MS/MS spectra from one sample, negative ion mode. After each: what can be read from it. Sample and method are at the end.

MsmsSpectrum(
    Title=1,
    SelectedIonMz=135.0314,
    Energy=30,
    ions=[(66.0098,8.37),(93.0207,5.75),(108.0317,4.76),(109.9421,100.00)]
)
Best ion formula, uncertain: C5H3N4O-. Much of the strong signal is not assigned to this ion. The spectrum may be mixed. It comes off at 406 s.

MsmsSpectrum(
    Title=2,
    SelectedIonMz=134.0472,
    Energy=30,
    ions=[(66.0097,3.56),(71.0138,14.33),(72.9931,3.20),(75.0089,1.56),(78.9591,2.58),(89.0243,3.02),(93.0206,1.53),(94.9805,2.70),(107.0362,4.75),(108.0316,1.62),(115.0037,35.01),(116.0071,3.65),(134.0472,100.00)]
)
Ion formula C5H4N5-; adduct and structure open. It comes off at 410 s.

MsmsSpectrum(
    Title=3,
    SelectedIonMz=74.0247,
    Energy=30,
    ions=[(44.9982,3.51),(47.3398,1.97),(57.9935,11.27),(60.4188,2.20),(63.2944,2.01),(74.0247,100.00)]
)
Ion C2H4NO2-, likely [M-H]- of C2H5NO2; structure open. It comes off at 412 s.
Peak formulas, by exact mass: m/z 74.0247 C2H4NO2- precursor; m/z 57.9935 CNO2- (CH4 lost); m/z 44.9982 CHO2- (CH3N lost)
Structure candidates for C2H5NO2 [M-H]-, most likely first: 0.22 Acetohydroxamic acid, CC(=O)NO; 0.78 something else

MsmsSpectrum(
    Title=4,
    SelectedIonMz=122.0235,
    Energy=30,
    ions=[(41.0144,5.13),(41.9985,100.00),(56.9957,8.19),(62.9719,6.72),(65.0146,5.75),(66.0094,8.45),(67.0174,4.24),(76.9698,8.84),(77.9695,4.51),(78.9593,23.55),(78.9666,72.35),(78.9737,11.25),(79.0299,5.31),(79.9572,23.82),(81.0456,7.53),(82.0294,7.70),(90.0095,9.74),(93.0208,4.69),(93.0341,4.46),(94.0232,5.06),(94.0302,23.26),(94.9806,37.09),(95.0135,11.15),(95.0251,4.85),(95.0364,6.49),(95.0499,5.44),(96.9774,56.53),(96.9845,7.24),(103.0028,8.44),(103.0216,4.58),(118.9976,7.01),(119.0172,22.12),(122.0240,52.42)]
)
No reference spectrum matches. No confident formula. Fragments with one fitting formula: 95.0135 C5H3O2-, 94.0302 C5H4NO-, 82.0294 C4H4NO-. The spectrum may be mixed. It comes off at 412 s.

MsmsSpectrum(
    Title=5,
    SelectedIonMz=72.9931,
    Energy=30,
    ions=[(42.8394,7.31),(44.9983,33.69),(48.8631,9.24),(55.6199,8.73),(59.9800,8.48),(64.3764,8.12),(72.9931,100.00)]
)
Ion formula C2HO3-; adduct and structure open. A better scan would help confirm this. The spectrum may be mixed. It comes off at 414 s.

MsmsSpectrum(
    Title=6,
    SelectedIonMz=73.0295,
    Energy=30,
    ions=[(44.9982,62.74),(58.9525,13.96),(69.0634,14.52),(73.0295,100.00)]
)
Ion formula C3H5O2-; adduct and structure open. The spectrum may be mixed. It comes off at 414 s.
Peak formulas, by exact mass: m/z 73.0295 C3H5O2- precursor; m/z 44.9982 CHO2- (C2H4 lost)
Structure candidates for C3H6O2 [M-H]-, most likely first: 0.13 propionate, CCC(=O)O; 0.87 something else

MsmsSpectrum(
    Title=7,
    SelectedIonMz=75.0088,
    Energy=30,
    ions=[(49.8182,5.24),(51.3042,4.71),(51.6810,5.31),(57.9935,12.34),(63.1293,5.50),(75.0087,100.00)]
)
Best ion formula, uncertain: C2H3O3-. A better scan would help confirm this. The spectrum may be mixed. It comes off at 415 s.

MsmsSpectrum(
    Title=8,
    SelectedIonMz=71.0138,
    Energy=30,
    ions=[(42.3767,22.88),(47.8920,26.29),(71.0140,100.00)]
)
Best ion formula, uncertain: C3H3O2-. Possibly formed in the source. It comes off at 415 s.

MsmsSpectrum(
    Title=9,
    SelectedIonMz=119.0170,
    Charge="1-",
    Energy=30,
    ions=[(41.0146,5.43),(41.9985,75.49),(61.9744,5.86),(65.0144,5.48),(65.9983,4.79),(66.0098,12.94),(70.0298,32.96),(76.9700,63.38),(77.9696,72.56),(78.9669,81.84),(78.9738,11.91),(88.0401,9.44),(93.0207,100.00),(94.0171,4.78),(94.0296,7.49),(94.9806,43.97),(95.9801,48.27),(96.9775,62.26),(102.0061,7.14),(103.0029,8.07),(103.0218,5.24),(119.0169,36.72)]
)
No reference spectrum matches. No confident formula. Neutral losses: C3H6 to 76.9700. It comes off at 416 s.

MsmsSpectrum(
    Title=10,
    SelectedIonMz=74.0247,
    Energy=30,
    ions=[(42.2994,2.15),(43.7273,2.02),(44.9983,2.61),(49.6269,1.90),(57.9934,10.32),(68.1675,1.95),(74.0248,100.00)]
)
Ion C2H4NO2-, likely [M-H]- of C2H5NO2; structure open. It comes off at 418 s.
Peak formulas, by exact mass: m/z 74.0248 C2H4NO2- precursor; m/z 57.9934 CNO2- (CH4 lost); m/z 44.9983 CHO2- (CH3N lost)
Structure candidates for C2H5NO2 [M-H]-, most likely first: 0.11 Acetohydroxamic acid, CC(=O)NO; 0.89 something else

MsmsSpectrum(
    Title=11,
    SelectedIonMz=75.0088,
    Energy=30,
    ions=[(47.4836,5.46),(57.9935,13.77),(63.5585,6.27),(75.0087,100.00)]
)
Best ion formula, uncertain: C2H3O3-. A better scan would help confirm this. The spectrum may be mixed. It comes off at 420 s.

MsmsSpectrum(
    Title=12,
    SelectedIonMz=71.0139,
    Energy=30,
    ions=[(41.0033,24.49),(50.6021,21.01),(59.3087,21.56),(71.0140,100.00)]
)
Best ion formula, uncertain: C3H3O2-. Possibly formed in the source. It comes off at 421 s.

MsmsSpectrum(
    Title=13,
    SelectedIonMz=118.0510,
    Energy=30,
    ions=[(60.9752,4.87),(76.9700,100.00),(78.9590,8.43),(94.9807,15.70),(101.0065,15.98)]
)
Best ion formula, uncertain: C4H8NO3-. Much of the strong signal is not assigned to this ion. The spectrum may be mixed. It comes off at 421 s.

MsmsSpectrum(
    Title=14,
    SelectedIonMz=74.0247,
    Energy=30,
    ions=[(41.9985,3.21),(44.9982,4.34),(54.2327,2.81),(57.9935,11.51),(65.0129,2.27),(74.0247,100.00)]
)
Ion C2H4NO2-, likely [M-H]- of C2H5NO2; structure open. Likely class: Carboxylic acids and derivatives. It comes off at 423 s.
Peak formulas, by exact mass: m/z 74.0247 C2H4NO2- precursor; m/z 57.9935 CNO2- (CH4 lost); m/z 44.9982 CHO2- (CH3N lost); m/z 41.9985 CNO- (CH4O lost)
Structure candidates for C2H5NO2 [M-H]-, most likely first: 0.42 Acetohydroxamic acid, CC(=O)NO; 0.05 Glycine, NCC(=O)O; 0.53 something else

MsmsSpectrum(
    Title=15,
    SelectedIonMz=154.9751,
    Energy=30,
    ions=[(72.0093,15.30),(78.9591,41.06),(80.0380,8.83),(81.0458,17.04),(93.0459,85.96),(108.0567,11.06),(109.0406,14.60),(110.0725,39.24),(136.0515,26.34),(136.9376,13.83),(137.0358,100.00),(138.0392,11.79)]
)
Best ion formula, uncertain: C2H4O6P-. The spectrum may be mixed. It comes off at 424 s.

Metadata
Instrument: Thermo Orbitrap Exploris 120
Run type: pooled QC
This injection: material: Tumor cells; chromatography: HILIC; ACQUITY UPLC BEH Amide (150 x 2.1 mm, 1.7 μm)
Data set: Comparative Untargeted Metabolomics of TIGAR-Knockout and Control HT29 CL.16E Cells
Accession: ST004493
